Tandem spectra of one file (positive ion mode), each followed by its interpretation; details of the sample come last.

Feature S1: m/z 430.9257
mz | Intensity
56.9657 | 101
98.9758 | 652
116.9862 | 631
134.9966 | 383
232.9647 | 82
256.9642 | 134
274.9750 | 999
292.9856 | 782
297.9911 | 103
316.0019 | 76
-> Reads as inorganic or metal-containing ion. CE 27.5.

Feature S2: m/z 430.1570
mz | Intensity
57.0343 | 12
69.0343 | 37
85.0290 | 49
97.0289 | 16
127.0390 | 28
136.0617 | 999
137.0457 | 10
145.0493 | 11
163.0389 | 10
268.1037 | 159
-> Tentatively Nc1ncnc2c1ncn2C1OC(CO)C(OC2OC(CO)C(O)C(O)C2O)C1O or a related isomer (C16H23N5O9, [M+H]+). Class: Purine nucleosides. CE 27.5.
Peaks:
- 85.0290 C4H5O2+
- 136.0617 C5H6N5+
- 268.1037 C10H14N5O4+
Possible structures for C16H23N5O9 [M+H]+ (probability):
- Nc1ncnc2c1ncn2C1OC(CO)C(OC2OC(CO)C(O)C(O)C2O)C1O (24%)
- Nc1ncnc2c1ncn2C1OC(COC2OC(CO)C(O)C(O)C2O)C(O)C1O (in silico) (7%)
- not listed (69%)

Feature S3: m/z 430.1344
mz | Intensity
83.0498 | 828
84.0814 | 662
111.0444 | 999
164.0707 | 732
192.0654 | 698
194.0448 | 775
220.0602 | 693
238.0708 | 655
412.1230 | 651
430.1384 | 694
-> Low-mass fragments fit 111.0444 C6H7O2+. CE 27.5.

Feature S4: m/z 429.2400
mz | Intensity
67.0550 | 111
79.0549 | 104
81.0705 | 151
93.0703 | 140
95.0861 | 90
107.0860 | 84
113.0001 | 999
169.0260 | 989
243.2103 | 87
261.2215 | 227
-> Formula candidates: C22H38O6P+, score 0.55. The first would be C22H37O6P as [M+H]+. Assuming C22H38O6P+: fragment formulas: 261.2215 C18H29O+, 243.2103 C18H27+, 169.0260 C4H10O5P+, 113.0001 CH6O4P+, 107.0860 C8H11+, 95.0861 C7H11+, 93.0703 C7H9+, 81.0705 C6H9+, 79.0549 C6H7+, 67.0550 C5H7+. CE 27.5.

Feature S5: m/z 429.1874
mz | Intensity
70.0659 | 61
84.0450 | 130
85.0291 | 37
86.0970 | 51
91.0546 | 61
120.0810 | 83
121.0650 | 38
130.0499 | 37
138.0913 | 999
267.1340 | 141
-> Losses from the precursor: C6H10O5 to 267.1340. Low-mass fragments fit 138.0913 C8H12NO+, 120.0810 C8H10N+, 91.0546 C7H7+. CE 27.5.

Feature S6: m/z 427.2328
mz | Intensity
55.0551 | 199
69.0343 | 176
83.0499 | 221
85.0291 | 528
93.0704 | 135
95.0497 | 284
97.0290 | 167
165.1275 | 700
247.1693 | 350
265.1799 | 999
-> Likely formula C22H34O8 ([M+H]+, ion C22H35O8+). CE 27.5.
Peaks:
- 55.0551 C4H7+
- 69.0343 C4H5O+
- 83.0499 C5H7O+
- 85.0291 C4H5O2+
- 93.0704 C7H9+
- 95.0497 C6H7O+
- 97.0290 C5H5O2+
- 165.1275 C11H17O+
- 247.1693 C16H23O2+
- 265.1799 C16H25O3+

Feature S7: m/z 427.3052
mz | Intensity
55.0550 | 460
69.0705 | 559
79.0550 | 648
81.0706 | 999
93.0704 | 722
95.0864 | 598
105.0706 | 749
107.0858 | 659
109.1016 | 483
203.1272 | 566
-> Ion formula probably C24H43O6+. The call may need more than this one scan. CE 27.5.
Peaks:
- 55.0550 C4H7+
- 69.0705 C5H9+
- 79.0550 C6H7+
- 81.0706 C6H9+
- 93.0704 C7H9+
- 95.0864 C7H11+
- 105.0706 C8H9+
- 107.0858 C8H11+
- 109.1016 C8H13+
- 203.1272 C10H19O4+

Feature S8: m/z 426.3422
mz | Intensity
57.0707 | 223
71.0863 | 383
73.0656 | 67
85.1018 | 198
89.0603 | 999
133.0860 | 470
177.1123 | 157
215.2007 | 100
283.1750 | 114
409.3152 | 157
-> Tentatively CCCCCCCCCOCCOCCOCCOCCOCCOCCO or a related isomer (C21H44O7, [M+NH4]+). Class: Organooxygen compounds. CE 27.5.
Peaks:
- 57.0707 C4H9+
- 71.0863 C5H11+
- 73.0656 C4H9O+
- 85.1018 C6H13+
- 89.0603 C4H9O2+
- 133.0860 C6H13O3+
- 177.1123 C8H17O4+
- 215.2007 C13H27O2+
- 283.1750 C12H27O7+
- 409.3152 C21H45O7+
Possible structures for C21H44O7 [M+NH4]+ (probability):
- CCCCCCCCCOCCOCCOCCOCCOCCOCCO (37%)
- CC(C)CCCCCCOCCOCCOCCOCCOCCOCCO (in silico) (4%)
- not listed (59%)

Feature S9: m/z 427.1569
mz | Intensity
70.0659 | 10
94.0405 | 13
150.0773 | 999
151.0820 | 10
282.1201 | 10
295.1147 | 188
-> Tentatively CC(O)C(NC(=O)N(C)c1ncnc2c1ncn2C1OC(CO)C(O)C1O)C(=O)O (C16H22N6O8, [M+H]+). Class: Purine nucleosides. CE 27.5.
Peaks:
- 150.0773 C6H8N5+
- 295.1147 C11H15N6O4+
Possible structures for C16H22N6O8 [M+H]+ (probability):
- CC(O)C(NC(=O)N(C)c1ncnc2c1ncn2C1OC(CO)C(O)C1O)C(=O)O (51%)
- not listed (49%)

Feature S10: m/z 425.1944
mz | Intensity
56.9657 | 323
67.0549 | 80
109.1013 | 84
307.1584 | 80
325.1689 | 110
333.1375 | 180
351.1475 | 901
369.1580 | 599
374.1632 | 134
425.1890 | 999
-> Low-mass fragments fit 109.1013 C8H13+. CE 27.5.

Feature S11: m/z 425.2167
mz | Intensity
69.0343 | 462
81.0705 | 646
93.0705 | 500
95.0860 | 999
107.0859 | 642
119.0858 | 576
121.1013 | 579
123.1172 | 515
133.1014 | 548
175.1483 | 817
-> Likely formula C22H32O8 ([M+H]+, ion C22H33O8+). CE 27.5.
Peaks:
- 69.0343 C4H5O+
- 81.0705 C6H9+
- 93.0705 C7H9+
- 95.0860 C7H11+
- 107.0859 C8H11+
- 119.0858 C9H11+
- 121.1013 C9H13+
- 123.1172 C9H15+
- 133.1014 C10H13+
- 175.1483 C13H19+

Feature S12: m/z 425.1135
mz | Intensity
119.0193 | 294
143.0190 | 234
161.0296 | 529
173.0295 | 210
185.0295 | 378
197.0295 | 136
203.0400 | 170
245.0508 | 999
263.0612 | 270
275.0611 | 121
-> Losses from the precursor: C6H10O5 to 263.0612, C6H12O6 to 245.0508. CE 27.5.

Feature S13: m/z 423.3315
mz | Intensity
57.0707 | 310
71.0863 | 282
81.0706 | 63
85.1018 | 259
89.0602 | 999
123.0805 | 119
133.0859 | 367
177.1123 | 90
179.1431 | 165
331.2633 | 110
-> Tentatively CCCCCCCCCCOCCOCCOCCOCCOCCOCCO or a related isomer (C22H46O7, [M+H]+). Class: Organooxygen compounds. CE 27.5.
Peaks:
- 57.0707 C4H9+
- 71.0863 C5H11+
- 81.0706 C6H9+
- 85.1018 C6H13+
- 89.0602 C4H9O2+
- 123.0805 C8H11O+
- 133.0859 C6H13O3+
- 177.1123 C8H17O4+
- 179.1431 C12H19O+
Possible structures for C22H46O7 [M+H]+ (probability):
- CCCCCCCCCCOCCOCCOCCOCCOCCOCCO (57%)
- not listed (43%)

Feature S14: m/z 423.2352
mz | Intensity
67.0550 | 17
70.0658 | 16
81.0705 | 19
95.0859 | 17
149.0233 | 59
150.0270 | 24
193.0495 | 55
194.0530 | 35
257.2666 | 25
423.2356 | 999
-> Low-mass fragments fit 95.0859 C7H11+. CE 27.5.

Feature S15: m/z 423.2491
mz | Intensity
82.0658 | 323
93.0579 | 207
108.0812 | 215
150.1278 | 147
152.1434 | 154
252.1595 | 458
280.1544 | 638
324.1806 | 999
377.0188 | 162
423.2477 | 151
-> Low-mass fragments fit 152.1434 C10H18N+, 150.1278 C10H16N+, 108.0812 C7H10N+. Formula candidates: C22H35N2O6+, score 0.28. CE 27.5.

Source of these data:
Source given for the study: Hemerocallis fulva
Acquired on: Q Exactive
Title: Reference metabolome of Hemerocallis fulva, several tissues, redundant spectra removed
